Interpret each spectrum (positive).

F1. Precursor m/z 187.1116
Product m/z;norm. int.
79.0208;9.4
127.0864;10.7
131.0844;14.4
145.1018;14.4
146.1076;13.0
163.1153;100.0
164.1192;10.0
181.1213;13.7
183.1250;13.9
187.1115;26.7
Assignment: Tentative composition C13H15O+. The call may need more than this one scan. Much of the strong signal is not assigned to this ion. Eluted at 3.6 min.

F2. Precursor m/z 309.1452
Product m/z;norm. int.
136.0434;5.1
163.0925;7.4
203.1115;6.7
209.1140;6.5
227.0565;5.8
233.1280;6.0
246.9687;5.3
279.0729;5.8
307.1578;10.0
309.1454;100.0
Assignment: Tentative composition C18H22NaO3+. This ion alone may not settle the call. Eluted at 4.3 min.

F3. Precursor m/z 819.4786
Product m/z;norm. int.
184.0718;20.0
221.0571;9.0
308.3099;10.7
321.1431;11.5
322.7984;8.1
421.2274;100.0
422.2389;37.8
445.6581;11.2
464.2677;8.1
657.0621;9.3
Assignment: Composition C36H78NaO14P2+; not identified further. This scan alone may not settle the call. Confidence 0.93. Eluted at 6.1 min.
Ranked candidates for C18H39O7P [2M+Na]+: Tri(butoxyethyl)phosphate, CCCCOCCOP(=O)(OCCOCCCC)OCCOCCCC 30% | none of these 70%
Peak formulas, by exact mass: 184.0718 C9H12O4+• | 321.1431 C12H27NaO6P+

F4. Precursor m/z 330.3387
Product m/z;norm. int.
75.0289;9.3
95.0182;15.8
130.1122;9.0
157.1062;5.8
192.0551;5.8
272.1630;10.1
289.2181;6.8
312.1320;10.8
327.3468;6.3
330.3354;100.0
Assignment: Tentative composition C20H44NO2+. This scan alone may not settle the call. Eluted at 6.1 min.

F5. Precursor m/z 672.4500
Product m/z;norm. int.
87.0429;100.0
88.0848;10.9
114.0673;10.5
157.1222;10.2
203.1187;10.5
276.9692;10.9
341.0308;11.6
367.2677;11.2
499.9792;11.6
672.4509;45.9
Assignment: By mass alone: 157.1222 C9H17O2+, 87.0429 C4H7O2+. No confident formula. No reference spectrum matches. Eluted at 6.2 min.

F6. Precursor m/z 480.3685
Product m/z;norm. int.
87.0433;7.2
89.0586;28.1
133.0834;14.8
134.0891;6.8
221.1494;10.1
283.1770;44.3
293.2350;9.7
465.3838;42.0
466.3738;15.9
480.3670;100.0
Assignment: Tentative composition C28H50NO5+. Eluted at 6.8 min.

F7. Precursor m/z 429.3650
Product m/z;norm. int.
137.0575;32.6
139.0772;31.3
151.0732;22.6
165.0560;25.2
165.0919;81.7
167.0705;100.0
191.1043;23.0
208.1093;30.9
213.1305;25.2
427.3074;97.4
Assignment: No confident formula. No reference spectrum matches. Eluted at 8.5 min.

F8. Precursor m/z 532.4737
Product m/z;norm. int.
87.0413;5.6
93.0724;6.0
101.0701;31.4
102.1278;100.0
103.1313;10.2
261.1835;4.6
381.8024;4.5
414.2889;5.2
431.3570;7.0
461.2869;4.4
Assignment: Tentative composition C34H62NO3+. Confidence 0.60. Eluted at 9.2 min.
Peak formulas, by exact mass: 102.1278 C6H16N+ | 261.1835 C17H25O2+

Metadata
Mass spectrometer: maXis
Study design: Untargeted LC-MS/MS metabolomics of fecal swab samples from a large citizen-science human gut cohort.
Run type: blank
Dataset: AmericanGut3K dataset
Tags: Fecal
